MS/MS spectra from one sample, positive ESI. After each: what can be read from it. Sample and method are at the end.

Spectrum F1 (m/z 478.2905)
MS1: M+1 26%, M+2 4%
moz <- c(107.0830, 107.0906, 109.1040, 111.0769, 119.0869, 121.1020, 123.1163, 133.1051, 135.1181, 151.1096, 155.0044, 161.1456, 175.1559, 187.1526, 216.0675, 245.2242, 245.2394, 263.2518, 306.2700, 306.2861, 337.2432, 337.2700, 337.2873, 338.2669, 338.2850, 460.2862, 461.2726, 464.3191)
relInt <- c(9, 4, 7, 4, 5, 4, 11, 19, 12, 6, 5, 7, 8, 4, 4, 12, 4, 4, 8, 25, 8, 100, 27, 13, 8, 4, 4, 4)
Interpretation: Composition C23H45NO7P+; not identified further. Elutes at 104 s. Energy setting: 20.

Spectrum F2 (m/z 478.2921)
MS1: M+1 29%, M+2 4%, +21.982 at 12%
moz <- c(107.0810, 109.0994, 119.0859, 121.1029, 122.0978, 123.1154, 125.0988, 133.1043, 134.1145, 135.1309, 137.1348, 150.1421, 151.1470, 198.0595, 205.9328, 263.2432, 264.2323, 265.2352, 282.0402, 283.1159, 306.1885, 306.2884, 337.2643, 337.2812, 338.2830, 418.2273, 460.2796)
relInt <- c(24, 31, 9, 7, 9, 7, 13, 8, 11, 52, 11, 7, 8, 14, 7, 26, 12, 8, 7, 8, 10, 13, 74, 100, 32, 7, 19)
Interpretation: Composition C23H45NO7P+; not identified further. Elutes at 106 s. Energy setting: 20.

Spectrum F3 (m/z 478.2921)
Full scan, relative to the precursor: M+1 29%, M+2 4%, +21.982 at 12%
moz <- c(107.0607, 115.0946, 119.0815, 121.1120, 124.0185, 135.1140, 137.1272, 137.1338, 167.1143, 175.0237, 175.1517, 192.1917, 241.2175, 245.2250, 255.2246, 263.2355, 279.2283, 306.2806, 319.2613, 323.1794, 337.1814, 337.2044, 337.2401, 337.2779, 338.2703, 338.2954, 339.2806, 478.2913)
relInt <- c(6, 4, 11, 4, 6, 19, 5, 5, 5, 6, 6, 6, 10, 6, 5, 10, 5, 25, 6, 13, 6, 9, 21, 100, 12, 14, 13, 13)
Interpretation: Composition C23H45NO7P+; not identified further. Much of the strong signal is not assigned to this ion. Elutes at 106 s. Energy setting: 20.

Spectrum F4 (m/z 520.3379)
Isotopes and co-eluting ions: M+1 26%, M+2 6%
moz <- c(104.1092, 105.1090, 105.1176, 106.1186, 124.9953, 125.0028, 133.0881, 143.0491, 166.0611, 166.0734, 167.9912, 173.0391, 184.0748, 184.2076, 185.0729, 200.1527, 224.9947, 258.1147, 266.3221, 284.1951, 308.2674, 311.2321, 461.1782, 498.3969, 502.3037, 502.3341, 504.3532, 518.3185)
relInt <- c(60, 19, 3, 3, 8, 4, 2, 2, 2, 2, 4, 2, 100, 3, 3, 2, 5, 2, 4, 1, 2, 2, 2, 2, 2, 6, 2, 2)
assignment <- c(NA, NA, NA, NA, NA, NA, NA, NA, NA, NA, NA, NA, "C12H10NO+", NA, NA, NA, NA, NA, NA, NA, NA, NA, NA, NA, NA, NA, NA, NA)
Interpretation: C26H51NO7P+; most likely C26H50NO7P as [M+H]+. No structure assigned. Class: Glycerophospholipids. A better scan would help confirm this. Elutes at 107 s. Energy setting: 20.

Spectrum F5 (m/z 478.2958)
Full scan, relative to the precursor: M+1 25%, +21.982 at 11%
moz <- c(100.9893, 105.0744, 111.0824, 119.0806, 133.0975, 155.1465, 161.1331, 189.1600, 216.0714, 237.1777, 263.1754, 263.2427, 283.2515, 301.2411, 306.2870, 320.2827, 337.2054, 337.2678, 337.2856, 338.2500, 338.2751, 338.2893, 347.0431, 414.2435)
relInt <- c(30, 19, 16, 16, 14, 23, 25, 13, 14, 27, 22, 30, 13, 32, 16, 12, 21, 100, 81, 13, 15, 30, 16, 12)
assignment <- c(NA, NA, NA, NA, NA, NA, "C12H17+", NA, NA, NA, "C13H28O3P+", NA, NA, "C20H31NO+•", NA, NA, NA, NA, "C18H42O3P+", NA, NA, NA, NA, "C21H37NO5P+ (C2H8O2 lost)")
Interpretation: A weak lead: LPE 18:2, C23H44NO7P, [M+H]+. A better scan would help confirm this. Elutes at 107 s. Energy setting: 20.

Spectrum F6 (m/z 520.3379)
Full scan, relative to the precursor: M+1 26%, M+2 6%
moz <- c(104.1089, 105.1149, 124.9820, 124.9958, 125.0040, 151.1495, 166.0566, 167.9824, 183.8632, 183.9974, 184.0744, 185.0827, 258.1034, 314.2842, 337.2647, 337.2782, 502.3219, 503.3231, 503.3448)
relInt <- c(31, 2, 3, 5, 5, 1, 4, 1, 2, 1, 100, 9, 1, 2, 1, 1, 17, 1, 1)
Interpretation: C26H51NO7P+; most likely C26H50NO7P as [M+H]+. No structure assigned. Class: Glycerophospholipids. A better scan would help confirm this. Elutes at 107 s. Energy setting: 20.

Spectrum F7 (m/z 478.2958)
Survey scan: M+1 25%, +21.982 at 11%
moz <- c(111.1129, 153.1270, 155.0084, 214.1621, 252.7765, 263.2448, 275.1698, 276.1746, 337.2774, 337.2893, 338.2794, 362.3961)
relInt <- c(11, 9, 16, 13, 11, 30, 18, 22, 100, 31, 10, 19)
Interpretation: Composition C23H45NO7P+; not identified further. A better scan would help confirm this. Much of the strong signal is not assigned to this ion. Elutes at 108 s. Energy setting: 20.

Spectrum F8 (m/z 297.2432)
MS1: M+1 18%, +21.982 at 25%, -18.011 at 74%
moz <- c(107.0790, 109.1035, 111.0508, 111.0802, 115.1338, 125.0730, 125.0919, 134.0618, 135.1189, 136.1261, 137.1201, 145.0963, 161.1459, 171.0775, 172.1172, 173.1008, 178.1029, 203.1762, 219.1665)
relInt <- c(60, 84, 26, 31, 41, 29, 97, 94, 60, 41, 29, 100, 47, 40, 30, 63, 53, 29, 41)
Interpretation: Ion formula probably C18H33O3+. A better scan would help confirm this. Much of the strong signal is not assigned to this ion. Elutes at 108 s. Energy setting: 20.

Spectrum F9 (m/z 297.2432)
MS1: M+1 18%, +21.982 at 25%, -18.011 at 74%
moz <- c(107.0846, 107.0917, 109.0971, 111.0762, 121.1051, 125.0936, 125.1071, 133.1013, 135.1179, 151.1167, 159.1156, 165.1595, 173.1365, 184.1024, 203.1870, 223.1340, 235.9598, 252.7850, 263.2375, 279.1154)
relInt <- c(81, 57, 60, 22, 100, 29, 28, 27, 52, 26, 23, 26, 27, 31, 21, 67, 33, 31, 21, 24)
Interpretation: Ion formula probably C18H33O3+. A better scan would help confirm this. Much of the strong signal is not assigned to this ion. Elutes at 108 s. Energy setting: 20.

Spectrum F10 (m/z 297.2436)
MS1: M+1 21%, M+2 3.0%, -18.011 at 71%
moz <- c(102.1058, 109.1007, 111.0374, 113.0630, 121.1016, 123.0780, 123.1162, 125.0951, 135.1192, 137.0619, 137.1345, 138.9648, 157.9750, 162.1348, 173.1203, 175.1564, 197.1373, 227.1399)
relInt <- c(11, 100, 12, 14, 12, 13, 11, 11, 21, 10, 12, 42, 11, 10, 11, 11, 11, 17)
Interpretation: Ion formula probably C18H33O3+. A better scan would help confirm this. Much of the strong signal is not assigned to this ion. Elutes at 109 s. Energy setting: 20.

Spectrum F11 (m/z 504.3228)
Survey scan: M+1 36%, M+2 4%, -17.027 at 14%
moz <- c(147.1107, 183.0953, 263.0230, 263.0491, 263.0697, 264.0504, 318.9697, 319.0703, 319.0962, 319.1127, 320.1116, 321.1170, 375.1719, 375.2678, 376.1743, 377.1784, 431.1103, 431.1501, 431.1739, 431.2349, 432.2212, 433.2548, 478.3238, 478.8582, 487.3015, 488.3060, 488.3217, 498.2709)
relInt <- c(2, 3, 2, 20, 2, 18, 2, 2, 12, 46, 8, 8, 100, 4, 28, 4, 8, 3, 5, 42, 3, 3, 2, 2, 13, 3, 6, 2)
assignment <- c(NA, NA, NA, NA, NA, NA, NA, NA, NA, NA, NA, NA, "C21H28O4P+", NA, NA, NA, NA, NA, NA, "C25H36O4P+ (C4H11N lost)", NA, NA, NA, NA, NA, NA, NA, NA)
Interpretation: Tentatively CC(C)(C)c1cc2c(c(C(C)(C)C)c1)OP(=O)(O)Oc1c(cc(C(C)(C)C)cc1C(C)(C)C)C2 (C29H43O4P, [M+NH4]+). A better scan would help confirm this. Elutes at 112 s. Energy setting: 20.
Ranked candidates for C29H43O4P [M+NH4]+: CC(C)(C)c1cc2c(c(C(C)(C)C)c1)OP(=O)(O)Oc1c(cc(C(C)(C)C)cc1C(C)(C)C)C2: 0.57; not listed: 0.43

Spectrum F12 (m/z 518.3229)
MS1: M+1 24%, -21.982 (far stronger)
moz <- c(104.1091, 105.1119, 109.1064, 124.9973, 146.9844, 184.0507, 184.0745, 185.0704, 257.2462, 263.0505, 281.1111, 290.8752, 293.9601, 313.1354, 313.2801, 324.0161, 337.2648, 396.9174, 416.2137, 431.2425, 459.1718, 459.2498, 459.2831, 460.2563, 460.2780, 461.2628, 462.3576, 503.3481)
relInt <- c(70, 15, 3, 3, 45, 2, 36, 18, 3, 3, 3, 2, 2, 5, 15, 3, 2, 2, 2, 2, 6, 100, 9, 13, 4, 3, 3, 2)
assignment <- c(NA, NA, NA, NA, "C4H4O4P+", NA, NA, NA, NA, NA, NA, NA, NA, NA, NA, NA, NA, NA, NA, NA, NA, "C21H41NaO7P+ (C3H9N lost)", "C22H45NaO6P+ (C2H5NO lost)", NA, NA, NA, NA, NA)
Interpretation: Likely the lipid LPC 16:0 (C24H50NO7P, [M+Na]+). Elutes at 113 s. Energy setting: 20.

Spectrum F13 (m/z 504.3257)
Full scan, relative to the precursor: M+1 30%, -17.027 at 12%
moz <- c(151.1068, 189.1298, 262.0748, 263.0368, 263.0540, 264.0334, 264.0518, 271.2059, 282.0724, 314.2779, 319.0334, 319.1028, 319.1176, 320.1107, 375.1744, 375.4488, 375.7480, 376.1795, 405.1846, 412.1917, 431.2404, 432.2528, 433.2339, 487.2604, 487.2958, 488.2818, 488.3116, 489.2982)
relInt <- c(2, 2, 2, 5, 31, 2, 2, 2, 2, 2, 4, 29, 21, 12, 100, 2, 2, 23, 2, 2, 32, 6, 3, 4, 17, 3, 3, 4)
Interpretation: Ion formula probably C29H47NO4P+. A better scan would help confirm this. Elutes at 113 s. Energy setting: 20.

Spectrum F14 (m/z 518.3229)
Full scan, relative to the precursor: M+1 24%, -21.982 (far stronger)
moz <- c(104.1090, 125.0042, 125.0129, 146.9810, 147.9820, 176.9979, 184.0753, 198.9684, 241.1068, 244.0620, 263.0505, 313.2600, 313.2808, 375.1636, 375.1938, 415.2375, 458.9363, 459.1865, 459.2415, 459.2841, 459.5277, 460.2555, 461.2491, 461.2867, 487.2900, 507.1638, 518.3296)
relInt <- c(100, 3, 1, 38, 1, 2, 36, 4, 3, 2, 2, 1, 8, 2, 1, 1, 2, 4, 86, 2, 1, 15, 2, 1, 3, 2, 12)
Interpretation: Composition C26H49NO7P+; not identified further. A better scan would help confirm this. Elutes at 113 s. Energy setting: 20.

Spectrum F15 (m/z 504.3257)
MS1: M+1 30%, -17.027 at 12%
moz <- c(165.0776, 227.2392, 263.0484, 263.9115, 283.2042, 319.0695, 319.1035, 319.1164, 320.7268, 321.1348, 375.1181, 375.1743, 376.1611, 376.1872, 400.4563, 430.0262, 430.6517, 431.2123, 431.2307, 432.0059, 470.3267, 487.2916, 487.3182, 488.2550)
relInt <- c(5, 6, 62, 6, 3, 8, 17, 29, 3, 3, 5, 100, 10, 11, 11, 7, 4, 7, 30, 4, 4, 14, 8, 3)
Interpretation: Ion formula probably C29H47NO4P+. A better scan would help confirm this. Elutes at 113 s. Energy setting: 20.

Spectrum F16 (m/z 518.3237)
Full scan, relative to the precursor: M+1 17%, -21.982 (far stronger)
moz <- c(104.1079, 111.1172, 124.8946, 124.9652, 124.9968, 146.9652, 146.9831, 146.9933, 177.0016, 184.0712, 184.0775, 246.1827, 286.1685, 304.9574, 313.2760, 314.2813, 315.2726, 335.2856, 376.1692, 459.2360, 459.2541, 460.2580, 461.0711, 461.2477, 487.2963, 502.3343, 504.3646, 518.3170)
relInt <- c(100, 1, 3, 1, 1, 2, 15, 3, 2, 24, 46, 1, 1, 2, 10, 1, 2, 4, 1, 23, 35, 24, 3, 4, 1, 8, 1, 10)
assignment <- c("C5H14NO+", NA, NA, NA, NA, NA, "C4H4O4P+", NA, NA, NA, NA, NA, NA, NA, NA, NA, NA, NA, NA, NA, NA, NA, NA, NA, NA, NA, NA, "precursor")
Interpretation: Likely the lipid LPC 16:0 (C24H50NO7P, [M+Na]+). Elutes at 114 s. Energy setting: 20.

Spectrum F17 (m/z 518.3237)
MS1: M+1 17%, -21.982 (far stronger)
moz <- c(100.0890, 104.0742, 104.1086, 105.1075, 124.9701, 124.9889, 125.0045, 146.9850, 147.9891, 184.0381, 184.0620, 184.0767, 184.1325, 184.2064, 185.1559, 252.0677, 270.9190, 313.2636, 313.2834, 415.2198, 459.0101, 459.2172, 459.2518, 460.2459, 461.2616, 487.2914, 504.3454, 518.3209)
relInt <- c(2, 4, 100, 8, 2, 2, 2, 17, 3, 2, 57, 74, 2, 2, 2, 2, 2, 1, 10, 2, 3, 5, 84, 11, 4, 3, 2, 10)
assignment <- c(NA, NA, NA, NA, NA, NA, NA, "C4H4O4P+", NA, NA, NA, "C12H10NO+", NA, NA, NA, NA, NA, NA, NA, NA, NA, NA, "C21H41NaO7P+ (C3H9N lost)", "C20H40NNaO7P+ (C4H10 lost)", NA, NA, NA, "precursor")
Interpretation: Composition C24H50NNaO7P+; not identified further. Class: Glycerophospholipids. Elutes at 114 s. Energy setting: 20.

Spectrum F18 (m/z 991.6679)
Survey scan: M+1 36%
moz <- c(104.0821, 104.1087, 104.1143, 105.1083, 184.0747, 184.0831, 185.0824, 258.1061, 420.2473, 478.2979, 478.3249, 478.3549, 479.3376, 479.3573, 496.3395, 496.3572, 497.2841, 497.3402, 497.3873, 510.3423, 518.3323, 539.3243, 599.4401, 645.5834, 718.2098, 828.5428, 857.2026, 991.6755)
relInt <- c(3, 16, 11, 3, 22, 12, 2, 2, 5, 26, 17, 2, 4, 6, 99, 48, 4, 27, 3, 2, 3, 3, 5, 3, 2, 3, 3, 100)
assignment <- c(NA, NA, NA, NA, NA, "C8H12N2O3+•", NA, NA, NA, NA, NA, NA, NA, NA, NA, NA, NA, NA, NA, NA, NA, NA, NA, NA, NA, NA, NA, "precursor")
Interpretation: Composition C48H101N2O14P2+; not identified further. A better scan would help confirm this. Elutes at 115 s. Energy setting: 20.

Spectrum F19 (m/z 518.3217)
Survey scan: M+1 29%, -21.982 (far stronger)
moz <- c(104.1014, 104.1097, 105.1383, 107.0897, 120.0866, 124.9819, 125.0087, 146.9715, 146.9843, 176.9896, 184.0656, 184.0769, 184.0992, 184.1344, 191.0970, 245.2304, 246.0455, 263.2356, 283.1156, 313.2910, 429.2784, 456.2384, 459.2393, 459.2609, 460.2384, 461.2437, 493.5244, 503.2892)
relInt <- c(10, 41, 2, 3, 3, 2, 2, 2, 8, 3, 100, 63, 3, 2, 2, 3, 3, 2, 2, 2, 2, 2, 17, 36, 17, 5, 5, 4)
assignment <- c(NA, NA, NA, NA, NA, NA, NA, NA, "C4H4O4P+", NA, NA, "C12H10NO+", NA, NA, NA, NA, NA, NA, NA, NA, NA, NA, NA, NA, NA, NA, NA, NA)
Interpretation: Likely the lipid LPC 16:0 (C24H50NO7P, [M+Na]+). This ion alone may not settle the call. Elutes at 116 s. Energy setting: 20.

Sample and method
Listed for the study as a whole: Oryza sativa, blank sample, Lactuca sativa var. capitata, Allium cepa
MS platform: Waters Xevo G2 Q-Tof
This injection: biomaterial provider: NARO Genebank; organism: Oryza sativa; bio material: MAFF:JP71261; cultivar: Jarjan; tissue: caryopsis
Title: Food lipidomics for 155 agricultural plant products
